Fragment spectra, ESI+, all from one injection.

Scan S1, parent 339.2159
> 339.2159 : 1.00 "C19H31O5+ (precursor)"
> 322.2679 : 0.09
> 321.2456 : 0.08
> 195.1238 : 0.06 "C8H19O5+"
> 133.0865 : 0.06
> 109.1017 : 0.10 "C8H13+"
> 95.0860 : 0.13 "C7H11+"
> 90.0638 : 0.06
> 89.0603 : 0.24
> 81.0705 : 0.12 "C6H9+"
-> Ion formula probably C19H31O5+. Elutes at 352 s.

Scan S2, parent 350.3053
> 333.2784 : 1.00
> 315.2683 : 0.65 "C22H35O+ loss of H2O + NH3"
> 135.1169 : 0.60 "C10H15+"
> 133.1014 : 0.39 "C10H13+"
> 121.1015 : 0.72 "C9H13+"
> 109.1015 : 0.52 "C8H13+"
> 107.0860 : 0.55 "C8H11+"
> 95.0861 : 0.97 "C7H11+"
> 93.0704 : 0.69 "C7H9+"
> 81.0705 : 0.96 "C6H9+"
-> Ion formula C22H40NO2+; adduct and structure open. Elutes at 346 s.

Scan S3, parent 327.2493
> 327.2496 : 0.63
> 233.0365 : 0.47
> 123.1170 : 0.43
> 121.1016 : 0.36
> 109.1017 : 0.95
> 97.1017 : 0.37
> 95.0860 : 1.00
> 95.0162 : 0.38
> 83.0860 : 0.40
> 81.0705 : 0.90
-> By mass alone: 123.1170 C9H15+, 121.1016 C9H13+, 109.1017 C8H13+, 97.1017 C7H13+, 95.0860 C7H11+, 83.0860 C6H11+, 81.0705 C6H9+. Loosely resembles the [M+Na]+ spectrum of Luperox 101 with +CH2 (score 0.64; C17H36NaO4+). Elutes at 349 s.

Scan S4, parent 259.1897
> 241.1595 : 0.07
> 220.2135 : 0.03
> 150.9750 : 0.04
> 149.0707 : 0.03
> 147.0652 : 0.86 "C6H11O4+"
> 129.0548 : 1.00 "C6H9O3+"
> 111.0444 : 0.90 "C6H7O2+"
> 101.0602 : 1.00 "C5H9O2+"
> 95.0863 : 0.05 "C7H11+"
> 83.0497 : 0.14 "C5H7O+"
-> [M+H]+ of C14H26O4; probably Mono(2-ethylhexyl) adipate, CCCCC(CC)COC(=O)CCCCC(=O)O or a near isomer. Likely class: Fatty Acyls. Elutes at 352 s.
Chance of each structure for C14H26O4 [M+H]+: Mono(2-ethylhexyl) adipate, CCCCC(CC)COC(=O)CCCCC(=O)O 0.40; Diisobutyl adipate, CC(C)COC(=O)CCCCC(=O)OCC(C)C 0.04; something else 0.56

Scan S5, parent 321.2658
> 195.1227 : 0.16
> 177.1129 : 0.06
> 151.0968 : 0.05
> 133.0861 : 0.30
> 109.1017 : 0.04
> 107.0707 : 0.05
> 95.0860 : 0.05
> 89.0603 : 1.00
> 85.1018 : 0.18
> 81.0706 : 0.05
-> By mass alone: 151.0968 C6H15O4+, 95.0860 C7H11+, 89.0603 C4H9O2+, 85.1018 C6H13+. Commonly read as 89.0603 (polyethylene glycol unit), though other structures fit. Elutes at 346 s.

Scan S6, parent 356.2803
> 227.1277 : 1.00 "C12H19O4+"
> 209.1171 : 0.04
> 165.0910 : 0.51 "C10H13O2+"
> 139.0754 : 0.07 "C8H11O2+"
> 133.0860 : 0.17
> 121.0650 : 0.69 "C8H9O+"
> 97.0653 : 0.07 "C6H9O+"
> 95.0496 : 0.04
> 93.0703 : 0.09 "C7H9+"
> 89.0602 : 0.26
-> [M+NH4]+ of C20H34O4; best candidate, uncertain: CC(C)(C)CC(C)(C)c1ccc(OCCOCCOCCO)cc1. Likely class: Benzene and substituted derivatives. Elutes at 355 s.
Chance of each structure for C20H34O4 [M+NH4]+: CC(C)(C)CC(C)(C)c1ccc(OCCOCCOCCO)cc1 0.63; CCCCCC(C)(C)c1ccc(OCCOCCOCCO)cc1 0.06; something else 0.31

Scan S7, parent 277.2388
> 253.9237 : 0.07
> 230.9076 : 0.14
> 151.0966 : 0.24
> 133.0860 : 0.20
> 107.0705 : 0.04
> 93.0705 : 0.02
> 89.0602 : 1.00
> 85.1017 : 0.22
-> By mass alone: 133.0860 C6H13O3+, 89.0602 C4H9O2+, 85.1017 C6H13+. Commonly read as 133.0860 (polyethylene glycol unit), 89.0602 (polyethylene glycol unit), though other structures fit. Elutes at 346 s.

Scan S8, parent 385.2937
> 147.0652 : 0.41 "C6H11O4+"
> 129.0547 : 0.49 "C6H9O3+"
> 127.1119 : 1.00 "C8H15O+"
> 111.0444 : 0.39 "C6H7O2+"
> 109.1015 : 0.84 "C8H13+"
> 101.0601 : 0.38 "C5H9O2+"
> 85.0655 : 0.09 "C5H9O+"
> 83.0861 : 0.08 "C6H11+"
> 83.0498 : 0.08 "C5H7O+"
> 81.0705 : 0.09 "C6H9+"
-> Ion C22H41O5+, likely [M+H]+ of C22H40O5; structure open. Elutes at 353 s.

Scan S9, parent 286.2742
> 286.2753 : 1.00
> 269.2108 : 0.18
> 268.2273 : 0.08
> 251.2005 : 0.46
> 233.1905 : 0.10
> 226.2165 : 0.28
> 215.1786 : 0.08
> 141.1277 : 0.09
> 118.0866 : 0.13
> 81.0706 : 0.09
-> Ion formula probably C17H36NO2+. Elutes at 353 s.

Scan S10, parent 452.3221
> 317.1960 : 0.47
> 255.1593 : 0.20
> 217.1071 : 0.32 "C10H17O5+"
> 163.1329 : 0.92 "C8H19O3+"
> 157.0859 : 0.16 "C8H13O3+"
> 155.0703 : 1.00 "C8H11O3+"
> 145.1224 : 0.61 "C8H17O2+"
> 111.0444 : 0.17 "C6H7O2+"
> 107.0707 : 0.19 "C4H11O3+"
> 89.0603 : 0.89 "C4H9O2+"
-> [M+NH4]+ of C22H42O8, probably Bis[2-(2-butoxyethoxy)ethyl] hexandioate, CCCCOCCOCCOC(=O)CCCCC(=O)OCCOCCOCCCC. Elutes at 351 s.
Chance of each structure for C22H42O8 [M+NH4]+: Bis[2-(2-butoxyethoxy)ethyl] hexandioate, CCCCOCCOCCOC(=O)CCCCC(=O)OCCOCCOCCCC 0.70; bis[2-(2-butoxyethoxy)ethyl] 2-propylpropanedioate, CCCCOCCOCCOC(=O)C(CCC)C(=O)OCCOCCOCCCC 0.03; something else 0.27

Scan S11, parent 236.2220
> 219.1954 : 0.29 "C12H27O3+ loss of NH3"
> 212.8971 : 0.05
> 189.8809 : 0.05
> 163.1329 : 0.20 "C8H19O3+ loss of C4H11N"
> 145.1223 : 0.29
> 107.0706 : 0.21 "C4H11O3+"
> 101.0965 : 0.27 "C6H13O+"
> 89.0602 : 1.00
> 83.0861 : 0.14 "C6H11+"
-> [M+NH4]+ of C12H26O3, probably 1-[2-(2-butoxyethoxy)ethoxy]butane, CCCCOCCOCCOCCCC. Likely class: Organooxygen compounds. Elutes at 345 s.
Chance of each structure for C12H26O3 [M+NH4]+: 1-[2-(2-butoxyethoxy)ethoxy]butane, CCCCOCCOCCOCCCC 0.80; something else 0.20

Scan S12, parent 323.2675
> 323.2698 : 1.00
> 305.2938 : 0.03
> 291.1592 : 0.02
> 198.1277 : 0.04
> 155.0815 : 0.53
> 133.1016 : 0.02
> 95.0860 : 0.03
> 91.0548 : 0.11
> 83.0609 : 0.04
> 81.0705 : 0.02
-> By mass alone: 155.0815 C7H11N2O2+, 95.0860 C7H11+, 91.0548 C7H7+, 83.0609 C4H7N2+. Commonly read as 91.0548 (benzyl or tropylium), though other structures fit. Elutes at 351 s.

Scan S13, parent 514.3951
> 497.3708 : 0.08 "C25H53O9+ loss of NH3"
> 451.2557 : 0.05
> 382.8401 : 0.04
> 177.1129 : 0.12 "C8H17O4+"
> 133.0860 : 0.42 "C6H13O3+"
> 117.0910 : 0.06 "C6H13O2+"
> 109.1015 : 0.05 "C8H13+"
> 89.0603 : 1.00 "C4H9O2+"
> 87.0444 : 0.07 "C4H7O2+"
> 85.1017 : 0.16 "C6H13+"
-> [M+NH4]+ of C25H52O9; best candidate, uncertain: CCCCCCCCCOCCOCCOCCOCCOCCOCCOCCOCCO. Likely class: Organooxygen compounds. Elutes at 352 s.
Chance of each structure for C25H52O9 [M+NH4]+: CCCCCCCCCOCCOCCOCCOCCOCCOCCOCCOCCO 0.62; something else 0.38

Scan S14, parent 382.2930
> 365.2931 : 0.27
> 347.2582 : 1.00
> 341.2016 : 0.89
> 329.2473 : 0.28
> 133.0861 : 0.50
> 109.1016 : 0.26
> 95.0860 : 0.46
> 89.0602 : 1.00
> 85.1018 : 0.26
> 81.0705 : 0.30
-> Neutral losses: H2O + NH3 to 347.2582. By mass alone: 133.0861 C6H13O3+, 109.1016 C8H13+, 95.0860 C7H11+, 89.0602 C4H9O2+, 85.1018 C6H13+, 81.0705 C6H9+. Commonly read as 133.0861 (polyethylene glycol unit), 89.0602 (polyethylene glycol unit), though other structures fit. Elutes at 351 s.

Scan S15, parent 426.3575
> 390.2977 : 1.00
> 319.2996 : 0.67 "C22H39O+"
> 301.2889 : 0.32 "C22H37+"
> 123.1170 : 0.25 "C9H15+"
> 121.1013 : 0.27 "C9H13+"
> 109.1015 : 0.48 "C8H13+"
> 97.1016 : 0.48 "C7H13+"
> 95.0860 : 0.73 "C7H11+"
> 83.0861 : 0.43 "C6H11+"
> 81.0705 : 0.65 "C6H9+"
-> Ion formula C25H48NO4+; adduct and structure open. Elutes at 356 s.

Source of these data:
MS platform: Q Exactive
Preparation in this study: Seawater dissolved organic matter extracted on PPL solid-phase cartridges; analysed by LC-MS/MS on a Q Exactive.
Run type: pooled QC
Study: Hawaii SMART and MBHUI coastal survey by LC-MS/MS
Tags: DOM, Hawaii, Non-targeted LC-MS/MS
Repository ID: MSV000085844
